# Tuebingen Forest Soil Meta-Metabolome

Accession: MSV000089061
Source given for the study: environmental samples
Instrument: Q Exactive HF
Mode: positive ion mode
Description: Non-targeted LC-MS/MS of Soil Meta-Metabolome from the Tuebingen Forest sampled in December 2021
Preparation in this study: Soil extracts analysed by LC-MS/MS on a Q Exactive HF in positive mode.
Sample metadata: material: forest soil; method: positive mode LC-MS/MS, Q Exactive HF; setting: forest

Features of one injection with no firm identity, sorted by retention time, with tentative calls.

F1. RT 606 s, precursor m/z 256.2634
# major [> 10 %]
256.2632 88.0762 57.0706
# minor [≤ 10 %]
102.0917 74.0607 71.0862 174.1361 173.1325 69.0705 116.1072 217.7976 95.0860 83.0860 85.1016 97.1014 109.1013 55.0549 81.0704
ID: Main product ions: 88.0762 C4H10NO+, 57.0706 C4H9+. [M+H]+ of C16H33NO; probably Palmitamide, CCCCCCCCCCCCCCCC(N)=O or a near isomer.
Chance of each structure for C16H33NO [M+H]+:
- Palmitamide, CCCCCCCCCCCCCCCC(N)=O 85%
- none of these 15%

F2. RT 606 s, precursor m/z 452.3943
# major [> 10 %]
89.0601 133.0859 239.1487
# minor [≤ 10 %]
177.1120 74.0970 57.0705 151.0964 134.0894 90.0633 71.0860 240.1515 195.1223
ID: [M+NH4]+ of C24H50O6; probably CCCCCCCCCCCCCCOCCOCCOCCOCCOCCO or a near isomer.
Chance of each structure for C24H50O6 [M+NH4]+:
- CCCCCCCCCCCCCCOCCOCCOCCOCCOCCO 74%
- none of these 26%

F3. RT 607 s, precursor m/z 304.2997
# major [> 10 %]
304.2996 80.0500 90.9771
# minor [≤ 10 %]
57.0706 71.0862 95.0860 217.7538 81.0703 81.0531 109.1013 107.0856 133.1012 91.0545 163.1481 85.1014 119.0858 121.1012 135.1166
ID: Tentatively Cetylpyridinium, CCCCCCCCCCCCCCCC[n+]1ccccc1 or a related isomer (C21H38N, [M]+). Likely class: Pyridines and derivatives.
Chance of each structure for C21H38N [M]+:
- Cetylpyridinium, CCCCCCCCCCCCCCCC[n+]1ccccc1 64%
- none of these 36%

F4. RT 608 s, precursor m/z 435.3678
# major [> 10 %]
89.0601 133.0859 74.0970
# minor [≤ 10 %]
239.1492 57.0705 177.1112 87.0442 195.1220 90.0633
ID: Tentatively CCCCCCCCCCCCCCOCCOCCOCCOCCOCCO or a related isomer (C24H50O6, [M+H]+).
Chance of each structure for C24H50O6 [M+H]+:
- CCCCCCCCCCCCCCOCCOCCOCCOCCOCCO 52%
- CCCCCCCCCCCCC(C)OCCOCCOCCOCCOCCO (in silico) 3%
- none of these 45%

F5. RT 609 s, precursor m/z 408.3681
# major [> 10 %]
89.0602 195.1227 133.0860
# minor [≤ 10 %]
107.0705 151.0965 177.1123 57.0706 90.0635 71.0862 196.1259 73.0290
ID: Tentatively 2-[2-[2-(2-tetradecoxyethoxy)ethoxy]ethoxy]ethanol, CCCCCCCCCCCCCCOCCOCCOCCOCCO or a related isomer (C22H46O5, [M+NH4]+).
Chance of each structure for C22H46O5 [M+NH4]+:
- 2-[2-[2-(2-tetradecoxyethoxy)ethoxy]ethoxy]ethanol, CCCCCCCCCCCCCCOCCOCCOCCOCCO 64%
- none of these 36%

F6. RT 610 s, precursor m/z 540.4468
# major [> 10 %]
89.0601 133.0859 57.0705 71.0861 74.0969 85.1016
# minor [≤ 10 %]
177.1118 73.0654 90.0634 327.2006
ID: Peaks explained: 85.1016 C6H13+, 71.0861 C5H11+, 57.0705 C4H9+. Tentatively CCCCCCCCCCCCCCOCCOCCOCCOCCOCCOCCOCCO or a related isomer (C28H58O8, [M+NH4]+). Likely class: Organooxygen compounds.
Chance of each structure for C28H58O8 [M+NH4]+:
- CCCCCCCCCCCCCCOCCOCCOCCOCCOCCOCCOCCO 36%
- none of these 64%

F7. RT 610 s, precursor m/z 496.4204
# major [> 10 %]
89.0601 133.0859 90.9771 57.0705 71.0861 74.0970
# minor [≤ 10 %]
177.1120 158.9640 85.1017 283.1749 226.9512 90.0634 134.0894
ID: Main product ions: 283.1749 C12H27O7+, 85.1017 C6H13+, 71.0861 C5H11+, 57.0705 C4H9+. Tentatively 3,6,9,12,15,18-Hexaoxadotriacontan-1-ol, CCCCCCCCCCCCCCOCCOCCOCCOCCOCCOCCO or a related isomer (C26H54O7, [M+NH4]+).
Chance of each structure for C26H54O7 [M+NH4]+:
- 3,6,9,12,15,18-Hexaoxadotriacontan-1-ol, CCCCCCCCCCCCCCOCCOCCOCCOCCOCCOCCO 56%
- none of these 44%

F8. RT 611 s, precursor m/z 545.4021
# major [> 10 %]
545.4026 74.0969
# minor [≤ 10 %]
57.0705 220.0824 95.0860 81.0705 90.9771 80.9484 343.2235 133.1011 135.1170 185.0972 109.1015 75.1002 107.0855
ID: Tentative composition C33H54NO5+. What was isolated is the M+1 isotope of that ion.

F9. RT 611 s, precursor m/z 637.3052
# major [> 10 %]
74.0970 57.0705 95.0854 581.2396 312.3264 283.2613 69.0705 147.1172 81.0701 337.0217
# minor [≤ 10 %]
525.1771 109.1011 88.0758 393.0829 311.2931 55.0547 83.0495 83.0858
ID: Tentative composition C33H51O8P2+. This scan alone may not settle the call. Some main peaks are unassigned, so the spectrum may be mixed.

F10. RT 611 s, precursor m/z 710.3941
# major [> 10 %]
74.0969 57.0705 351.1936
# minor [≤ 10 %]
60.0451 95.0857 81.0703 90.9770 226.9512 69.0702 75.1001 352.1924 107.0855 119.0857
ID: Small ions: 95.0857 C7H11+, 81.0703 C6H9+, 74.0969 C4H12N+. Candidate ion formulas, none certain: C37H62NO8P2+ (score 0.19, explains 69%).

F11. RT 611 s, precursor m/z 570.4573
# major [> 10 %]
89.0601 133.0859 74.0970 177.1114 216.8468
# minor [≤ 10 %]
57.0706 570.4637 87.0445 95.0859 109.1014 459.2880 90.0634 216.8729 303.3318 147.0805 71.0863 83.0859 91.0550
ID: Tentative composition C29H64NO9+. Likely class: Organooxygen compounds.

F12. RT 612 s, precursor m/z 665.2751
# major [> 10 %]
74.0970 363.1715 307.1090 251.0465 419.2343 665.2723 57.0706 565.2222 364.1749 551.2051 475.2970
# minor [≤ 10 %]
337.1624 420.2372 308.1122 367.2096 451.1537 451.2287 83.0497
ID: Small ions: 83.0497 C5H7O+, 74.0970 C4H12N+.

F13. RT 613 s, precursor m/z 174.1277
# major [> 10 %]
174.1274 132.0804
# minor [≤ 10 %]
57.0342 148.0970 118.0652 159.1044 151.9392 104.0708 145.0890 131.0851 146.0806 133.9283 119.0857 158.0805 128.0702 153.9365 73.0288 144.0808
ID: Precursor loses C3H6 to 132.0804, C4H8 to 118.0652. Assigned ions: 132.0804 C9H10N+, 118.0652 C8H8N+. Likely formula C12H15N ([M+H]+, ion C12H16N+).
Chance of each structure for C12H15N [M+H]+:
- 2,2,4-Trimethyl-1,2-dihydroquinoline, CC1=CC(C)(C)Nc2ccccc21 17%
- none of these 83%

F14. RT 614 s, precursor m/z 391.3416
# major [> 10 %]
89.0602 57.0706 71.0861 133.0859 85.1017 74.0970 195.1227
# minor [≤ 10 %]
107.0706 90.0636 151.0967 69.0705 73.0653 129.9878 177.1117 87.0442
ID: Tentatively 2-[2-[2-(2-tetradecoxyethoxy)ethoxy]ethoxy]ethanol, CCCCCCCCCCCCCCOCCOCCOCCOCCO or a related isomer (C22H46O5, [M+H]+).
Chance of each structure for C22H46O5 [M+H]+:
- 2-[2-[2-(2-tetradecoxyethoxy)ethoxy]ethoxy]ethanol, CCCCCCCCCCCCCCOCCOCCOCCOCCO 64%
- none of these 36%

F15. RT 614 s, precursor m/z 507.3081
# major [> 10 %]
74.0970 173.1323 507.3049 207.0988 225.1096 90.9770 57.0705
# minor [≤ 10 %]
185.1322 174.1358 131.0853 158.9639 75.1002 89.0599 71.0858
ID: Small ions: 173.1323 C13H17+, 131.0853 C10H11+, 74.0970 C4H12N+.

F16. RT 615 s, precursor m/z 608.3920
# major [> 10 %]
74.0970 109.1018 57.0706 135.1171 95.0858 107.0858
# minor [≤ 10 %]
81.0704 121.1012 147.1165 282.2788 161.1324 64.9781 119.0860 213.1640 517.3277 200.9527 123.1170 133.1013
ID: Tentative composition C35H55NNaO6+. Another ion of the same compound would help confirm this.

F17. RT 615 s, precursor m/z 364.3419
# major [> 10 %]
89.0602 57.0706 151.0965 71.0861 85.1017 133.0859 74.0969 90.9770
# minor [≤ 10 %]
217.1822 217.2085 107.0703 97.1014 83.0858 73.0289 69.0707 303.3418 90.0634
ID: Assigned ions: 151.0965 C6H15O4+, 107.0703 C4H11O3+, 97.1014 C7H13+, 85.1017 C6H13+, 71.0861 C5H11+, 57.0706 C4H9+. Tentatively 2-[2-(2-tetradecoxyethoxy)ethoxy]ethanol, CCCCCCCCCCCCCCOCCOCCOCCO or a related isomer (C20H42O4, [M+NH4]+).
Chance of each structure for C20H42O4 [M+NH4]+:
- 2-[2-(2-tetradecoxyethoxy)ethoxy]ethanol, CCCCCCCCCCCCCCOCCOCCOCCO 62%
- none of these 38%

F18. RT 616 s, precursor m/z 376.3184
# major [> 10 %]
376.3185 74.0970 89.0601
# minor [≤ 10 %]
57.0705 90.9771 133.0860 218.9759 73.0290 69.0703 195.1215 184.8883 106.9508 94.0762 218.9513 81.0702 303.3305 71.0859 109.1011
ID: Tentative composition C22H43NNaO2+. Another ion of the same compound would help confirm this.

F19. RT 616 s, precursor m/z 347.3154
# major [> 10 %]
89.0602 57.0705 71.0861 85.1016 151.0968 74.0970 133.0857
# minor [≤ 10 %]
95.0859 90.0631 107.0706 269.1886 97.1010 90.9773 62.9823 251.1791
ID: Tentatively 2-[2-(2-tetradecoxyethoxy)ethoxy]ethanol, CCCCCCCCCCCCCCOCCOCCOCCO or a related isomer (C20H42O4, [M+H]+).
Chance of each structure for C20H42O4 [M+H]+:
- 2-[2-(2-tetradecoxyethoxy)ethoxy]ethanol, CCCCCCCCCCCCCCOCCOCCOCCO 69%
- none of these 31%

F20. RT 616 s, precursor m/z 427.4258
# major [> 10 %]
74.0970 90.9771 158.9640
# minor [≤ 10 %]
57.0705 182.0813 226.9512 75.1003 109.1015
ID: Small ions: 74.0970 C4H12N+. Candidate ion formulas, none certain: C26H55N2O2+ (score 0.26, explains 39%).

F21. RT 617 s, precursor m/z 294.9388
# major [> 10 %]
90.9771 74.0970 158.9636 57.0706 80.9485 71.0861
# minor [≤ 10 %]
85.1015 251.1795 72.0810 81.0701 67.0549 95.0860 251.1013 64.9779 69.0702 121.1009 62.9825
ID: Likely inorganic or metal-containing ion.

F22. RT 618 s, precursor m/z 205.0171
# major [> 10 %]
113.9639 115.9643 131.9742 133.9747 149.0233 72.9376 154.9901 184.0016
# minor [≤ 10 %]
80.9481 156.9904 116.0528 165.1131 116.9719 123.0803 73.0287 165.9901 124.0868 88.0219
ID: Likely inorganic or metal-containing ion.

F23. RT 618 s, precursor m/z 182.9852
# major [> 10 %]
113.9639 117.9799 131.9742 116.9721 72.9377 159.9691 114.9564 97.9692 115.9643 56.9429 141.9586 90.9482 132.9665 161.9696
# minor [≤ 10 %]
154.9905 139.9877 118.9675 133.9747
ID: Likely inorganic or metal-containing ion.

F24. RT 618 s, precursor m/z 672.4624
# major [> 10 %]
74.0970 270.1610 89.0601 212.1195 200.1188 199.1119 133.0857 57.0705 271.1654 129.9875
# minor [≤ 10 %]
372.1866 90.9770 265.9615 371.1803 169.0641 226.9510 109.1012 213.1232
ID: Small ions: 133.0857 C6H13O3+, 89.0601 C4H9O2+, 74.0970 C4H12N+. Often a marker: 89.0601 (polyethylene glycol unit); isomers are possible.

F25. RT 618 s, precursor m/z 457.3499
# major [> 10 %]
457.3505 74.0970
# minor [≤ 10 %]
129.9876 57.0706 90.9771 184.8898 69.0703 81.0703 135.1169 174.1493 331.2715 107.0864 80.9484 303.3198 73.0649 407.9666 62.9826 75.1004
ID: The ion is C24H50NaO6+. Another ion of the same compound would help confirm this.
